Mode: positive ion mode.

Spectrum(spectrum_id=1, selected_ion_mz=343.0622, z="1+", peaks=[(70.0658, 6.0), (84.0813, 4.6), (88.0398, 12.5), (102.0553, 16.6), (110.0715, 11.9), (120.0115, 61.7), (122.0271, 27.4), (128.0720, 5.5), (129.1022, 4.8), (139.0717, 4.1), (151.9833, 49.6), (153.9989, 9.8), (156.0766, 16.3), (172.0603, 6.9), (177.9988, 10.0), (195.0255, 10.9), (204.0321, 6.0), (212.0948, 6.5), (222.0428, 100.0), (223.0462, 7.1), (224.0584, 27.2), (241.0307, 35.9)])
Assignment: Low-mass fragments fit 110.0715 C5H8N3+, 102.0553 C4H8NO2+, 88.0398 C3H6NO2+, 70.0658 C4H8N+. Tentative formulas, best first: C10H19N2O7S2+ (88% of fragment height). Elutes at 551 s. CE 30.

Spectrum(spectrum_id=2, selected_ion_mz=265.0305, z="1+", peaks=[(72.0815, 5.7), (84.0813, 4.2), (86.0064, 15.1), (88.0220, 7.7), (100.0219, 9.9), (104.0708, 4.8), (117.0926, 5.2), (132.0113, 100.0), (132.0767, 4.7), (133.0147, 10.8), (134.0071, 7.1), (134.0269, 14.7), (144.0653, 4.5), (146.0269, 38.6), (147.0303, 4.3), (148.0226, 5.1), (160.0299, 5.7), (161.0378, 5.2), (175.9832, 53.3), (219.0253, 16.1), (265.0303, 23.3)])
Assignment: Likely formula C8H12N2O4S2 ([M+H]+, ion C8H13N2O4S2+). Likely class: Carboxylic acids and derivatives. Confidence 0.90. Elutes at 541 s. CE 30.
Peak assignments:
m/z 72.0815 C4H10N+
m/z 84.0813 C5H10N+
m/z 86.0064 C3H4NS+
m/z 88.0220 C3H6NS+
m/z 100.0219 C4H6NS+
m/z 104.0708 C4H10NO2+
m/z 132.0113 C4H6NO2S+
m/z 134.0269 C4H8NO2S+
m/z 144.0653 C6H10NO3+
m/z 146.0269 C5H8NO2S+
m/z 161.0378 C5H9N2O2S+
m/z 175.9832 C5H6NO2S2+ (loss of C3H7NO2)
m/z 219.0253 C7H11N2O2S2+ (loss of CH2O2)
m/z 265.0303 C8H13N2O4S2+ precursor
Possible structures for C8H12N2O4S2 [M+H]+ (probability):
O=C(O)C1CSC(C2NC(C(=O)O)CS2)N1 (in silico) 0.10
not listed 0.90

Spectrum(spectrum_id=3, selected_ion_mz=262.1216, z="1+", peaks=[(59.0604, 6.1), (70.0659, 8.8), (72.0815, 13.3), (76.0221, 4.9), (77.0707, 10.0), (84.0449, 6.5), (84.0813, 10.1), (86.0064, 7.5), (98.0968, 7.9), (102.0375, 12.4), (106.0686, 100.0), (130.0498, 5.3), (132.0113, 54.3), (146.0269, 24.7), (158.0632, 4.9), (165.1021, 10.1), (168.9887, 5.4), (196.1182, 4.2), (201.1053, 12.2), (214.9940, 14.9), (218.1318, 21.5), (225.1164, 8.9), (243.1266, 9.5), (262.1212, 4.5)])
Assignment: Precursor loses CO2 to 218.1318. Low-mass fragments fit 130.0498 C5H8NO3+, 98.0968 C6H12N+, 84.0813 C5H10N+, 84.0449 C4H6NO+, 77.0707 C2H9N2O+, 72.0815 C4H10N+, 59.0604 C2H7N2+. Tentative formulas, best first: C10H20N3O3S+ (80% of fragment height). Elutes at 542 s. CE 30.

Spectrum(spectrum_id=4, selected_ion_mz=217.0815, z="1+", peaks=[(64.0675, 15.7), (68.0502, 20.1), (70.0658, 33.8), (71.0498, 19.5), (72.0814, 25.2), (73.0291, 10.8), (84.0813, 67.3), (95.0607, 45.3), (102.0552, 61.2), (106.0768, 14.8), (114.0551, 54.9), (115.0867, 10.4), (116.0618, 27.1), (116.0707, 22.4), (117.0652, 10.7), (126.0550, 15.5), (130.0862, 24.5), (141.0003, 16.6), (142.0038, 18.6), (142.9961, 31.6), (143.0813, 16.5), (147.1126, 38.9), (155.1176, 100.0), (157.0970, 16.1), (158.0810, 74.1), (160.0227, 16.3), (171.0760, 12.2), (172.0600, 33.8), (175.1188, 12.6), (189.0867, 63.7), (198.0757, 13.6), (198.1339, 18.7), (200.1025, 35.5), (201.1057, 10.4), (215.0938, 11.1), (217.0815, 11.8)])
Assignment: Likely formula C8H12N2O5 ([M+H]+, ion C8H13N2O5+). A better scan would help confirm this. Confidence 0.70. Elutes at 543 s. CE 30.
Peak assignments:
m/z 68.0502 C4H6N+
m/z 70.0658 C4H8N+
m/z 71.0498 C4H7O+
m/z 72.0814 C4H10N+
m/z 73.0291 C3H5O2+
m/z 84.0813 C5H10N+
m/z 95.0607 C5H7N2+
m/z 102.0552 C4H8NO2+
m/z 114.0551 C5H8NO2+
m/z 115.0867 C5H11N2O+
m/z 116.0707 C5H10NO2+
m/z 126.0550 C6H8NO2+ (loss of C2H5NO3)
m/z 130.0862 C6H12NO2+ (loss of C2HNO3)
m/z 143.0813 C6H11N2O2+ (loss of C2H2O3)
m/z 158.0810 C7H12NO3+ (loss of CHNO2)
m/z 171.0760 C7H11N2O3+ (loss of CH2O2)
m/z 172.0600 C7H10NO4+ (loss of CH3NO)
m/z 189.0867 C7H13N2O4+ (loss of CO)
m/z 217.0815 C8H13N2O5+ precursor

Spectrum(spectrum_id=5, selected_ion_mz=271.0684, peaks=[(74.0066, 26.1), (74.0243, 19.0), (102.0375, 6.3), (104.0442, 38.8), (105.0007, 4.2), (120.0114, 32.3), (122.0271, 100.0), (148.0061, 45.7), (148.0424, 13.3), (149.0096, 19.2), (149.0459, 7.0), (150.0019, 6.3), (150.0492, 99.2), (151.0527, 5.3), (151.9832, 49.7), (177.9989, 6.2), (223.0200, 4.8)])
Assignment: Low-mass fragments fit 149.0459 C6H5N4O+, 74.0243 C2H4NO2+. Elutes at 549 s. CE 30.

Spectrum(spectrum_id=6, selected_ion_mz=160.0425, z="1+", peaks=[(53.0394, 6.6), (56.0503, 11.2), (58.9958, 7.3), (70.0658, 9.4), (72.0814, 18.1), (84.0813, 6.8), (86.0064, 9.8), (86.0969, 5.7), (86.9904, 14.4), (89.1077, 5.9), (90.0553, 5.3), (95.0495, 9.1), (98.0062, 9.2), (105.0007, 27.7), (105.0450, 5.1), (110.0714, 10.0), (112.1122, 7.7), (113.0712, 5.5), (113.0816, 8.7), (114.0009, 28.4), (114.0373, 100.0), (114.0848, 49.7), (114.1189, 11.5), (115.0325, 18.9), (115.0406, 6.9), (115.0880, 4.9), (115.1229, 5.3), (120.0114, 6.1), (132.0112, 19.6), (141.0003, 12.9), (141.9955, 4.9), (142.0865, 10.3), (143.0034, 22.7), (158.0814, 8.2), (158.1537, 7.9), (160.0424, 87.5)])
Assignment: Likely formula C6H9NO2S ([M+H]+, ion C6H10NO2S+). Likely class: Carboxylic acids and derivatives. Confidence 0.85. Elutes at 548 s. CE 30.
Peak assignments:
m/z 53.0394 C4H5+
m/z 56.0503 C3H6N+
m/z 58.9958 C2H3S+
m/z 70.0658 C4H8N+ (loss of C2H2O2S)
m/z 72.0814 C4H10N+ (loss of C2O2S)
m/z 84.0813 C5H10N+ (loss of CO2S)
m/z 86.0064 C3H4NS+ (loss of C3H6O2)
m/z 86.9904 C3H3OS+ (loss of C3H7NO)
m/z 90.0553 C3H8NO2+ (loss of C3H2S)
m/z 95.0495 C6H7O+ (loss of H3NOS)
m/z 98.0062 C4H4NS+ (loss of C2H6O2)
m/z 105.0007 C3H5O2S+ (loss of C3H5N)
m/z 114.0009 C4H4NOS+ (loss of C2H6O)
m/z 114.0373 C5H8NS+ (loss of CH2O2)
m/z 120.0114 C3H6NO2S+ (loss of C3H4)
m/z 132.0112 C4H6NO2S+ (loss of C2H4)
m/z 160.0424 C6H10NO2S+ precursor

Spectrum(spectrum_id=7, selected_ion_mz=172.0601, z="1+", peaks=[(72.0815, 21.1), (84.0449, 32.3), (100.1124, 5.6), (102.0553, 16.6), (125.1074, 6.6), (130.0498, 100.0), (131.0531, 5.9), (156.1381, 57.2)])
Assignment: [M+H-H2O]+ of C7H11NO5; best candidate, uncertain: N-acetyl-dl-glutamic acid, CC(=O)NC(CCC(=O)O)C(=O)O. Confidence 0.60. Elutes at 552 s. CE 30.
Peak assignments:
m/z 72.0815 C4H10N+ (loss of C3O4)
m/z 84.0449 C4H6NO+ (loss of C3H4O3)
m/z 102.0553 C4H8NO2+ (loss of C3H2O2)
m/z 130.0498 C5H8NO3+ (loss of C2H2O)
Possible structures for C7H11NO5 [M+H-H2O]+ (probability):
N-acetyl-dl-glutamic acid, CC(=O)NC(CCC(=O)O)C(=O)O 0.60
not listed 0.40

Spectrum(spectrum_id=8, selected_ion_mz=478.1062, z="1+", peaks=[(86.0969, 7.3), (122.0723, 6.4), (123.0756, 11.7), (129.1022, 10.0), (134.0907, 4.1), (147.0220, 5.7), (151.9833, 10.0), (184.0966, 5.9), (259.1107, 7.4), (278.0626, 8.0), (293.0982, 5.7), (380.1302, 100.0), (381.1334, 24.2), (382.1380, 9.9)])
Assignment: Precursor loses H3PO4 to 380.1302. Low-mass fragments fit 129.1022 C6H13N2O+, 86.0969 C5H12N+. Elutes at 552 s. CE 30.

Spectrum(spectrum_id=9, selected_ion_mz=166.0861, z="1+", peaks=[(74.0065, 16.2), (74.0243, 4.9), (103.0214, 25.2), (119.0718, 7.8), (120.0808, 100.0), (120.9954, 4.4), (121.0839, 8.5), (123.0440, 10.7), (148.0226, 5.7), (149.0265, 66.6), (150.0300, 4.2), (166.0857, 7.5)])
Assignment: Likely formula C9H11NO2 ([M+H]+, ion C9H12NO2+). Confidence 0.89. Elutes at 543 s. CE 30.
Peak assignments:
m/z 74.0243 C2H4NO2+ (loss of C7H8)
m/z 120.0808 C8H10N+ (loss of CH2O2)
m/z 123.0440 C7H7O2+ (loss of C2H5N)
m/z 166.0857 C9H12NO2+ precursor

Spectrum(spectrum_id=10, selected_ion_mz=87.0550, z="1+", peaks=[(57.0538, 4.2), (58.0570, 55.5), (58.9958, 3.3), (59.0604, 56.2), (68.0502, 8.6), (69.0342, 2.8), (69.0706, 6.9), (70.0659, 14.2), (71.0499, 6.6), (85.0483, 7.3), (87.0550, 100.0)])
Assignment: Precursor loses CO to 59.0604. Low-mass fragments fit 59.0604 C2H7N2+. Elutes at 552 s. CE 30.

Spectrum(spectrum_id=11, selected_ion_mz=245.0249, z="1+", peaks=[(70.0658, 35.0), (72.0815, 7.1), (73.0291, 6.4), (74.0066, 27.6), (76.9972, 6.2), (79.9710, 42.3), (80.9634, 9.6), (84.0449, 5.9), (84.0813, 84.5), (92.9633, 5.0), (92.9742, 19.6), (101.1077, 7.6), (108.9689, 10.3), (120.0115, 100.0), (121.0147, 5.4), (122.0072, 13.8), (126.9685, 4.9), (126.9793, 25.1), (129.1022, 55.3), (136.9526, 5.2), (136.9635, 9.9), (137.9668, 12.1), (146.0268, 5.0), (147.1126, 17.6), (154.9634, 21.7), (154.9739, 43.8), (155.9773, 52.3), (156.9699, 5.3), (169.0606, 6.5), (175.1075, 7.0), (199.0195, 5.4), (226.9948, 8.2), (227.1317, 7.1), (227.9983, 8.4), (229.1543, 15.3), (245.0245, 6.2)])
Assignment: Low-mass fragments fit 84.0449 C4H6NO+, 73.0291 C3H5O2+, 70.0658 C4H8N+. Elutes at 552 s. CE 30.

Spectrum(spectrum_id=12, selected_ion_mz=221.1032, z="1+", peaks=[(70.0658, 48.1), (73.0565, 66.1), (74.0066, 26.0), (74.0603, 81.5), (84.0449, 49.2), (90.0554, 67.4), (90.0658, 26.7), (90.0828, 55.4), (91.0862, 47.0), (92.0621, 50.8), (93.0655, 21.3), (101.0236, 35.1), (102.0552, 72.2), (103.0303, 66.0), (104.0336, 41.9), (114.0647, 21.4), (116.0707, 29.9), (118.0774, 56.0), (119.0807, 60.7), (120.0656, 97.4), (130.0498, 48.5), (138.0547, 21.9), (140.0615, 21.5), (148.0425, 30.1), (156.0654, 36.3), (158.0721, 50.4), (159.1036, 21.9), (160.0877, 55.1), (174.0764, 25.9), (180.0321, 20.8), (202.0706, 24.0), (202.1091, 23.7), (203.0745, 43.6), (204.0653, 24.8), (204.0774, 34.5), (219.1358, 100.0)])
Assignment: Precursor loses NH3 to 204.0774, C5H7NO3 to 92.0621. Low-mass fragments fit 156.0654 C7H10NO3+, 138.0547 C7H8NO2+, 101.0236 C4H5O3+, 91.0862 C3H11N2O+, 90.0554 C3H8NO2+, 84.0449 C4H6NO+, 74.0603 C3H8NO+, 70.0658 C4H8N+. Elutes at 546 s. CE 30.

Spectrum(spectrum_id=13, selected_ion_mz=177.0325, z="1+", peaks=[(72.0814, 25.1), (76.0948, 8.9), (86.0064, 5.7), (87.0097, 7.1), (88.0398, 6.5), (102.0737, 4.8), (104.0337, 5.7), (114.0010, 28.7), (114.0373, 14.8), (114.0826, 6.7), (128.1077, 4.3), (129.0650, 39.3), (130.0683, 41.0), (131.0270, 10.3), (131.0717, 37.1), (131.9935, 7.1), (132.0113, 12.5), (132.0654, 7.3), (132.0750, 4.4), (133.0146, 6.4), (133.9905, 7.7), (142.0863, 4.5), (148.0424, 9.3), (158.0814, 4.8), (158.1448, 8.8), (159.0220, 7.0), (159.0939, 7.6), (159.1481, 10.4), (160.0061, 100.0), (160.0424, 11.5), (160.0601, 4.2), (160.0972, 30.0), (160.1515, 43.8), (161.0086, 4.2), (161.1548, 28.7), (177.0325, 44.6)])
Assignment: Tentative composition C5H9N2O3S+. The spectrum may be mixed. Elutes at 543 s. CE 30.

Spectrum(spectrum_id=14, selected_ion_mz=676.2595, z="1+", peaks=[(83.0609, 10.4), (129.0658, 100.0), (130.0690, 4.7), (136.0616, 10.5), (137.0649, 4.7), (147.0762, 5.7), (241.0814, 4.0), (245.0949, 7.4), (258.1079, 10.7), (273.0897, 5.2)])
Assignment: Low-mass fragments fit 147.0762 C5H11N2O3+, 136.0616 C5H6N5+, 129.0658 C5H9N2O2+, 83.0609 C4H7N2+. Elutes at 548 s. CE 30.

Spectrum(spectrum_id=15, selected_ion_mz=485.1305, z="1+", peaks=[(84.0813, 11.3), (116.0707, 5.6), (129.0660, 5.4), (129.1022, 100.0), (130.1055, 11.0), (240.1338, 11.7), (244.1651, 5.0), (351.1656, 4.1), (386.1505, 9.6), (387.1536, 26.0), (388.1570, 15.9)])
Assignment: Precursor loses H3PO4 to 387.1536. Low-mass fragments fit 129.1022 C6H13N2O+, 129.0660 C5H9N2O2+, 116.0707 C5H10NO2+, 84.0813 C5H10N+. Elutes at 551 s. CE 30.

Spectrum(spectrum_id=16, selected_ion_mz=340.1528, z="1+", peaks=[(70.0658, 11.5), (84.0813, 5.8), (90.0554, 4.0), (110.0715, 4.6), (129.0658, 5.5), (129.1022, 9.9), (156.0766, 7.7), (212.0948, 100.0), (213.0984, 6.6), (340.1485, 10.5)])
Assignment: Low-mass fragments fit 156.0766 C6H10N3O2+, 129.1022 C6H13N2O+, 129.0658 C5H9N2O2+, 84.0813 C5H10N+, 70.0658 C4H8N+. Elutes at 545 s. CE 30.

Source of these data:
Organism or sample type: Mus musculus gut microbiota
MS platform: Thermo Q Exactive Orbitrap
Dose: 4 g/L
Treatment: 13C-inulin
Time: 24 h
Method: HILIC positive mode
Material: culture medium of fecal microbiota
Run details: chromatography: HILIC; SeQuant ZIC-HILIC (150 x 2.1mm, 5um)
Title: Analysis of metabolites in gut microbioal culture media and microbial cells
